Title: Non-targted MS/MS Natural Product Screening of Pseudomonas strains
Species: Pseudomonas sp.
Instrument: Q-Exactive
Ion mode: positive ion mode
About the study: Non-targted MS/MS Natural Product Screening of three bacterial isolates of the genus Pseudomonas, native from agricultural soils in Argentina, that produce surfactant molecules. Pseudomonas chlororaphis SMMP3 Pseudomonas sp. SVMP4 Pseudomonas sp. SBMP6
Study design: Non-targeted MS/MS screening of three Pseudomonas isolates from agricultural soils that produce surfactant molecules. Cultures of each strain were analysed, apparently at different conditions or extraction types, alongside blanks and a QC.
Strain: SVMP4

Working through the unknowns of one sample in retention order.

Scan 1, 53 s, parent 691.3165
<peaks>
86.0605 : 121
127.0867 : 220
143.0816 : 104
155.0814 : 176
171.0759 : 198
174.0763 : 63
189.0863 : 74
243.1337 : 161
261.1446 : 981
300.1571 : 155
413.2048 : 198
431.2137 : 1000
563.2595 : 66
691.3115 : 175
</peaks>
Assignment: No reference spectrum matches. No confident formula. By mass alone: 174.0763 C7H12NO4+, 155.0814 C7H11N2O2+, 143.0816 C6H11N2O2+, 127.0867 C6H11N2O+, 86.0605 C4H8NO+.

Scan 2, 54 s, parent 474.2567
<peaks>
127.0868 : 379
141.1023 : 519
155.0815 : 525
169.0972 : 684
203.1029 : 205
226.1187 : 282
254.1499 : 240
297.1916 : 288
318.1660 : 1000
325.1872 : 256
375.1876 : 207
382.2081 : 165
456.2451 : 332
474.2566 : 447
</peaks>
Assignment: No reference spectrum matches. Formula candidates: C20H36N5O8+, score 0.30. By mass alone: 169.0972 C8H13N2O2+, 155.0815 C7H11N2O2+, 141.1023 C7H13N2O+, 127.0868 C6H11N2O+.

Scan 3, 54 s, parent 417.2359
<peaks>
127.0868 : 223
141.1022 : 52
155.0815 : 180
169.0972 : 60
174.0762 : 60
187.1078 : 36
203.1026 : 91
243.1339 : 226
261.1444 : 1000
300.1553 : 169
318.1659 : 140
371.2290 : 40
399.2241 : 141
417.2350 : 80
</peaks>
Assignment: Best ion formula, uncertain: C18H33N4O7+. This scan alone may not settle the call. Estimated probability 0.68.
Peaks: 127.0868 C6H11N2O+; 141.1022 C7H13N2O+; 155.0815 C7H11N2O2+; 169.0972 C8H13N2O2+; 174.0762 C7H12NO4+; 203.1026 C8H15N2O4+; 243.1339 C11H19N2O4+; 261.1444 C11H21N2O5+; 300.1553 C13H22N3O5+; 318.1659 C13H24N3O6+ (C5H9NO lost); 371.2290 C17H31N4O5+ (CH2O2 lost); 399.2241 C18H31N4O6+ (H2O lost); 417.2350 C18H33N4O7+ (precursor)

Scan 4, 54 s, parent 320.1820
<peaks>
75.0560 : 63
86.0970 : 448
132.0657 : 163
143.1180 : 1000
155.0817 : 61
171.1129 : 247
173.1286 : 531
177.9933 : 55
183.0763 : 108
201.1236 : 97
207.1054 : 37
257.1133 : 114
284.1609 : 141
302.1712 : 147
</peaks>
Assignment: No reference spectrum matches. Formula candidates: C13H26N3O6+, score 0.89. Top candidate: [M+H]+ of C13H25N3O6. If C13H26N3O6+: assigned ions: 302.1712 C13H24N3O5+, 284.1609 C13H22N3O4+, 257.1133 C11H17N2O5+, 201.1236 C9H17N2O3+, 173.1286 C8H17N2O2+, 171.1129 C8H15N2O2+, 155.0817 C7H11N2O2+, 143.1180 C7H15N2O+, 132.0657 C5H10NO3+, 86.0970 C5H12N+, 75.0560 C2H7N2O+. Losses from the precursor: H2O to 302.1712, 2 H2O to 284.1609.

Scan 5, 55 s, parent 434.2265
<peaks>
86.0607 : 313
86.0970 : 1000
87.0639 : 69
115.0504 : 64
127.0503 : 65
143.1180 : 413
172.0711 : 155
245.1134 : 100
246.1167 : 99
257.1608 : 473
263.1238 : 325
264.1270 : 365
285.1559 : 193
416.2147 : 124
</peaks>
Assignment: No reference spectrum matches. No confident formula. By mass alone: 143.1180 C7H15N2O+, 127.0503 C5H7N2O2+, 115.0504 C4H7N2O2+, 86.0970 C5H12N+.

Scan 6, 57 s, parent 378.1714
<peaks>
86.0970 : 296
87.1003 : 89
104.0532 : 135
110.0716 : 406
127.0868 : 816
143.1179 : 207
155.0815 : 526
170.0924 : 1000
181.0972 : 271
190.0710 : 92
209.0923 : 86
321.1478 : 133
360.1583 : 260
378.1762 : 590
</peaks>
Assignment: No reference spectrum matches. No confident formula. By mass alone: 170.0924 C7H12N3O2+, 155.0815 C7H11N2O2+, 143.1179 C7H15N2O+, 127.0868 C6H11N2O+, 110.0716 C5H8N3+, 86.0970 C5H12N+.

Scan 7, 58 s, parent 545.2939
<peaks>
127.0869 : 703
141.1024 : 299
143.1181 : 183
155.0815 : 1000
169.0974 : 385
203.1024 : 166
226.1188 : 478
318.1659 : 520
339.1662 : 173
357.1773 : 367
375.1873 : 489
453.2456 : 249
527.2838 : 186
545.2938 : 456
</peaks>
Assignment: Best ion formula, uncertain: C23H41N6O9+. This ion alone may not settle the call. Estimated probability 0.79.
Peaks: 127.0869 C6H11N2O+; 141.1024 C7H13N2O+; 143.1181 C7H15N2O+; 155.0815 C7H11N2O2+; 169.0974 C8H13N2O2+; 203.1024 C8H15N2O4+; 226.1188 C10H16N3O3+; 318.1659 C13H24N3O6+; 357.1773 C15H25N4O6+; 375.1873 C15H27N4O7+; 453.2456 C20H33N6O6+ (C3H8O3 lost); 527.2838 C23H39N6O8+ (H2O lost); 545.2938 C23H41N6O9+ (precursor)

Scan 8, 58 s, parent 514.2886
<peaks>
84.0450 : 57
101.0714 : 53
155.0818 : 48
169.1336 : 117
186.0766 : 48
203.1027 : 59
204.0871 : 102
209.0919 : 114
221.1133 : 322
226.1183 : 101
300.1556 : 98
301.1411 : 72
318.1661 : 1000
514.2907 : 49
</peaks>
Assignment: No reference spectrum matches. No confident formula. By mass alone: 169.1336 C9H17N2O+, 101.0714 C4H9N2O+.

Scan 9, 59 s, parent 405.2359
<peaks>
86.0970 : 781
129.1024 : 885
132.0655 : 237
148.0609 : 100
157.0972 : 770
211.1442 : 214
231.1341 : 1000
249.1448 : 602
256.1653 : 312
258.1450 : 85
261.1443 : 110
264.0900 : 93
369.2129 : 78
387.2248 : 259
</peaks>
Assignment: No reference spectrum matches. Formula candidates: C20H34N2NaO5+, score 0.32. Losses from the precursor: H2O to 387.2248. By mass alone: 157.0972 C7H13N2O2+, 148.0609 C5H10NO4+, 132.0655 C5H10NO3+, 129.1024 C6H13N2O+, 86.0970 C5H12N+.

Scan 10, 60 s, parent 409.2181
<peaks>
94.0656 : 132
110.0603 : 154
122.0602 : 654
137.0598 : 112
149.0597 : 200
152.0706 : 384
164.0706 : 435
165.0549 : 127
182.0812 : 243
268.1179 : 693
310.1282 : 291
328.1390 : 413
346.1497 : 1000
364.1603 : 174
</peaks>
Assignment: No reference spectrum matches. Formula candidates: C17H33N2O9+, score 0.58. If C17H33N2O9+: main product ions: 364.1603 C15H26NO9+, 346.1497 C15H24NO8+, 328.1390 C15H22NO7+, 310.1282 C15H20NO6+, 182.0812 C9H12NO3+, 165.0549 C9H9O3+, 164.0706 C9H10NO2+, 152.0706 C8H10NO2+, 149.0597 C9H9O2+, 137.0598 C8H9O2+, 122.0602 C7H8NO+, 110.0603 C6H8NO+, 94.0656 C6H8N+. Losses from the precursor: C2H7N to 364.1603.

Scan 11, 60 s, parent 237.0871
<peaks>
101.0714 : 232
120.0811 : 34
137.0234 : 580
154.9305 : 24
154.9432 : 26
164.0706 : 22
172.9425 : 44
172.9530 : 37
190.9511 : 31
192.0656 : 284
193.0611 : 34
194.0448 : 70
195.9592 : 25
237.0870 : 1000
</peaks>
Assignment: Tentatively CC1OC(c2cccc(O)c2O)=NC1C(N)=O (C11H12N2O4, [M+H]+). Estimated probability 0.65.
Peaks: 101.0714 C4H9N2O+; 120.0811 C8H10N+; 137.0234 C7H5O3+; 192.0656 C10H10NO3+ (CH3NO lost); 193.0611 C9H9N2O3+ (C2H4O lost); 194.0448 C9H8NO4+ (C2H5N lost); 237.0870 C11H13N2O4+ (precursor)
Structure candidates for C11H12N2O4 [M+H]+, most likely first: 0.65 CC1OC(c2cccc(O)c2O)=NC1C(N)=O; 0.35 something else

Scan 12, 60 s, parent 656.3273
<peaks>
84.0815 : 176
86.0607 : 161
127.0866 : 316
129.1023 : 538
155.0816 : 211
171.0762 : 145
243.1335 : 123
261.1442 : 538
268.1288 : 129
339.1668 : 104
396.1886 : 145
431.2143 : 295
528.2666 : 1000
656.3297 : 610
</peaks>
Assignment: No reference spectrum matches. No confident formula. By mass alone: 171.0762 C7H11N2O3+, 155.0816 C7H11N2O2+, 129.1023 C6H13N2O+, 127.0866 C6H11N2O+, 86.0607 C4H8NO+.

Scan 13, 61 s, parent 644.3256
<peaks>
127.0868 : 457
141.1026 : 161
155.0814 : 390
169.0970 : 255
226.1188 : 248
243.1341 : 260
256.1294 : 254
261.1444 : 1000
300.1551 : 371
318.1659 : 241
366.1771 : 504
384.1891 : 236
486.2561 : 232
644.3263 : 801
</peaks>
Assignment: Ion C27H46N7O11+, likely [M+H]+ of C27H45N7O11; structure open. Estimated probability 0.85.
Peaks: 127.0868 C6H11N2O+; 141.1026 C7H13N2O+; 155.0814 C7H11N2O2+; 169.0970 C8H13N2O2+; 226.1188 C10H16N3O3+; 243.1341 C11H19N2O4+; 256.1294 C11H18N3O4+; 261.1444 C11H21N2O5+; 300.1551 C13H22N3O5+; 318.1659 C13H24N3O6+; 384.1891 C16H26N5O6+; 486.2561 C21H36N5O8+; 644.3263 C27H46N7O11+ (precursor)

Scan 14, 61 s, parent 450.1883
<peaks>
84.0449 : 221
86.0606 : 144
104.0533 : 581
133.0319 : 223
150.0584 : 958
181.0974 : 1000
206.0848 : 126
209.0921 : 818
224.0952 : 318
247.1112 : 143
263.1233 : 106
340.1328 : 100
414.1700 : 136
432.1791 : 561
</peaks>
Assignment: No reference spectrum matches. Formula candidates: C22H32N3O3S2+, score 0.30. Losses from the precursor: H2O to 432.1791. By mass alone: 86.0606 C4H8NO+, 84.0449 C4H6NO+.

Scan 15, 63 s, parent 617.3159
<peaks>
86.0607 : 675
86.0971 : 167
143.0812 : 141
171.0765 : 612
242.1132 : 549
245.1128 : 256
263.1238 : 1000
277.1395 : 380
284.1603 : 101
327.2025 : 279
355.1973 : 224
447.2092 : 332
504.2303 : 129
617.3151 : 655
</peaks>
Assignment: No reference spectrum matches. No confident formula. By mass alone: 171.0765 C7H11N2O3+.

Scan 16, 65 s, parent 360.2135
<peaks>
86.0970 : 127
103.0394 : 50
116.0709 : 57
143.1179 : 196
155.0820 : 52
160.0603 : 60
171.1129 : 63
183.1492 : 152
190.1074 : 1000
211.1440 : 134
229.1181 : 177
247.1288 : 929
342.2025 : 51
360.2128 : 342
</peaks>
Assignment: Ion C16H30N3O6+, likely [M+H]+ of C16H29N3O6; structure open. Estimated probability 0.81.
Peaks: 86.0970 C5H12N+; 103.0394 C4H7O3+; 116.0709 C5H10NO2+; 143.1179 C7H15N2O+; 155.0820 C7H11N2O2+; 160.0603 C6H10NO4+; 171.1129 C8H15N2O2+; 183.1492 C10H19N2O+; 190.1074 C8H16NO4+; 211.1440 C11H19N2O2+; 229.1181 C10H17N2O4+; 247.1288 C10H19N2O5+; 342.2025 C16H28N3O5+ (H2O lost); 360.2128 C16H30N3O6+ (precursor)
Structure candidates for C16H29N3O6 [M+H]+, most likely first: 0.05 CCC(C)C(N)C(=O)N1CC(O)CC1C(=O)NC(C(=O)OC)C(C)O (in silico); 0.05 CC(C)CC(N)C(=O)N1CCCC1C(=O)NCC(=O)OCC(O)CO (in silico); 0.90 something else

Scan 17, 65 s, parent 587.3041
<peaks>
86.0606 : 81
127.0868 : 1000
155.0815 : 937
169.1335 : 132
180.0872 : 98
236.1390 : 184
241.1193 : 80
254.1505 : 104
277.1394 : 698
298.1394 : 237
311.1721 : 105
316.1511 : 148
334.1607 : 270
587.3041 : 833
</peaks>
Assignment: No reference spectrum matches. Formula candidates: C25H43N6O10+, score 0.29. By mass alone: 169.1335 C9H17N2O+, 155.0815 C7H11N2O2+, 127.0868 C6H11N2O+, 86.0606 C4H8NO+.

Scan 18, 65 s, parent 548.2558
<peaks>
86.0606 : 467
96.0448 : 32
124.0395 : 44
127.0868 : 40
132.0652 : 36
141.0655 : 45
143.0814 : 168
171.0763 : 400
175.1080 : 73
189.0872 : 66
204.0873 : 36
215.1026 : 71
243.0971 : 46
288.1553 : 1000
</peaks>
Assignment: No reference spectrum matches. No confident formula. By mass alone: 171.0763 C7H11N2O3+, 143.0814 C6H11N2O2+, 86.0606 C4H8NO+.

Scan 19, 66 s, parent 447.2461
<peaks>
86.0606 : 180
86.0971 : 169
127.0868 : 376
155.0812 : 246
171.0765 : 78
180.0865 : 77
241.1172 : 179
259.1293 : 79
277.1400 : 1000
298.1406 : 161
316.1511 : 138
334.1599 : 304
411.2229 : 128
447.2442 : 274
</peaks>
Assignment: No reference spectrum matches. No confident formula. By mass alone: 171.0765 C7H11N2O3+, 155.0812 C7H11N2O2+, 127.0868 C6H11N2O+, 86.0606 C4H8NO+.

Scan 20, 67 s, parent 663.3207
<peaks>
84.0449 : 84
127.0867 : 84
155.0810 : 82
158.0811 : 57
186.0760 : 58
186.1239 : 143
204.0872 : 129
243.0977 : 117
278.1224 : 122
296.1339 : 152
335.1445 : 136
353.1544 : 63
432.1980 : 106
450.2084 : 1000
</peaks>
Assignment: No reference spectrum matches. No confident formula. By mass alone: 158.0811 C7H12NO3+, 127.0867 C6H11N2O+, 84.0449 C4H6NO+.

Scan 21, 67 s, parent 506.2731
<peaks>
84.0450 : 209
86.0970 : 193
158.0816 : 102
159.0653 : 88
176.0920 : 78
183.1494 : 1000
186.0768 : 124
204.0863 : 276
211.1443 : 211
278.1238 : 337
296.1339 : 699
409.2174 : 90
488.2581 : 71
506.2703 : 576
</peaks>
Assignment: Best ion formula, uncertain: C21H38N5O9+. The selected precursor is its M+2 isotope peak. Estimated probability 0.74.

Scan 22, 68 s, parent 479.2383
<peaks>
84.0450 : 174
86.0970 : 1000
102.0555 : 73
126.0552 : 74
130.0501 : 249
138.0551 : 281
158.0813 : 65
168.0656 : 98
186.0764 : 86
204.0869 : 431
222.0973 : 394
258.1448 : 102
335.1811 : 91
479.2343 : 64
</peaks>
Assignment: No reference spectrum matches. Formula candidates: C24H35N2O8+, score 0.39. By mass alone: 168.0656 C8H10NO3+, 158.0813 C7H12NO3+, 138.0551 C7H8NO2+, 130.0501 C5H8NO3+, 126.0552 C6H8NO2+, 102.0555 C4H8NO2+, 86.0970 C5H12N+.

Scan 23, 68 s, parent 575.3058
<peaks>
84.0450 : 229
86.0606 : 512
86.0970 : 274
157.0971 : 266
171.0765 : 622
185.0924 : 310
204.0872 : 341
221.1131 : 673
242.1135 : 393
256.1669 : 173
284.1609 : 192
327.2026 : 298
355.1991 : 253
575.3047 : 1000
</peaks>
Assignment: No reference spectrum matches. No confident formula. By mass alone: 171.0765 C7H11N2O3+, 157.0971 C7H13N2O2+, 86.0970 C5H12N+, 86.0606 C4H8NO+, 84.0450 C4H6NO+.

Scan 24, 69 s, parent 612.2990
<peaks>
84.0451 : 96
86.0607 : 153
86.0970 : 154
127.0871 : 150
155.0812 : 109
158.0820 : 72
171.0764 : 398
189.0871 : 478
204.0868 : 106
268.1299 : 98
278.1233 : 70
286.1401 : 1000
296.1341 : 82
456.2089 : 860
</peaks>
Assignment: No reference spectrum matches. No confident formula. By mass alone: 171.0764 C7H11N2O3+, 155.0812 C7H11N2O2+, 127.0871 C6H11N2O+, 86.0970 C5H12N+.

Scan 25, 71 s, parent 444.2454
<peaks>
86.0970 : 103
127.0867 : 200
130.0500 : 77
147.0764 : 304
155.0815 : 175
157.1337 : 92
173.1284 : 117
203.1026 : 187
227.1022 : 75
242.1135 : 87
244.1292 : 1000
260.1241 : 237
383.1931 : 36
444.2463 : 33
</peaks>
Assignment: Best ion formula, uncertain: C19H34N5O7+. The call may need more than this one scan. Estimated probability 0.57.
Peaks: 86.0970 C5H12N+; 127.0867 C6H11N2O+; 130.0500 C5H8NO3+; 147.0764 C5H11N2O3+; 155.0815 C7H11N2O2+; 157.1337 C8H17N2O+; 173.1284 C8H17N2O2+; 203.1026 C8H15N2O4+; 227.1022 C10H15N2O4+; 242.1135 C10H16N3O4+; 244.1292 C10H18N3O4+; 260.1241 C10H18N3O5+; 444.2463 C19H34N5O7+ (precursor)

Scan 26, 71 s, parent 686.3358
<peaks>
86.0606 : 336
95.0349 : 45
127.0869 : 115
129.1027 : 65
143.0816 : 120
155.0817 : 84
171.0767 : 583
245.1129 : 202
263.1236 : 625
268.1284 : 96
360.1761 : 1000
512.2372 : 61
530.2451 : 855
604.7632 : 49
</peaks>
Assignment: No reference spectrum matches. No confident formula. By mass alone: 171.0767 C7H11N2O3+, 155.0817 C7H11N2O2+, 143.0816 C6H11N2O2+, 129.1027 C6H13N2O+, 127.0869 C6H11N2O+, 86.0606 C4H8NO+.

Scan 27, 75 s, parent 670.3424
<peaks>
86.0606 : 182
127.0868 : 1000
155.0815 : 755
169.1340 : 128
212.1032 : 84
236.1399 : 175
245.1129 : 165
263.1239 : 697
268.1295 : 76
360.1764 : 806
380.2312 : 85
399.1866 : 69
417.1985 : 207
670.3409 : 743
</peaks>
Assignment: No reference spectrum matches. No confident formula. By mass alone: 169.1340 C9H17N2O+, 155.0815 C7H11N2O2+, 127.0868 C6H11N2O+, 86.0606 C4H8NO+.

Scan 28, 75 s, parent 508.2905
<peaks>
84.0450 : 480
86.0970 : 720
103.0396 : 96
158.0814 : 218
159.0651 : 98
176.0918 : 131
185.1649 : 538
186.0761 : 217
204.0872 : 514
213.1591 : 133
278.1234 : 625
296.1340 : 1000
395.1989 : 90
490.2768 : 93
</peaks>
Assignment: Best ion formula, uncertain: C27H42NO8+. Estimated probability 0.61.
Peaks: 84.0450 C4H6NO+; 86.0970 C5H12N+; 103.0396 C4H7O3+; 158.0814 C7H12NO3+; 159.0651 C7H11O4+; 176.0918 C7H14NO4+; 186.0761 C8H12NO4+; 204.0872 C8H14NO5+; 278.1234 C11H20NO7+; 296.1340 C11H22NO8+

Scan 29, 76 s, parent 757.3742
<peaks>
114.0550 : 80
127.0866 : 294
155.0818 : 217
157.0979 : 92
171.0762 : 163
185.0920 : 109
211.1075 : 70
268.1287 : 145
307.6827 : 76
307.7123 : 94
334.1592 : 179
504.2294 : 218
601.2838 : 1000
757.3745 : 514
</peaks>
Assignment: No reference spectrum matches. No confident formula. By mass alone: 171.0762 C7H11N2O3+, 157.0979 C7H13N2O2+, 155.0818 C7H11N2O2+, 127.0866 C6H11N2O+, 114.0550 C5H8NO2+.
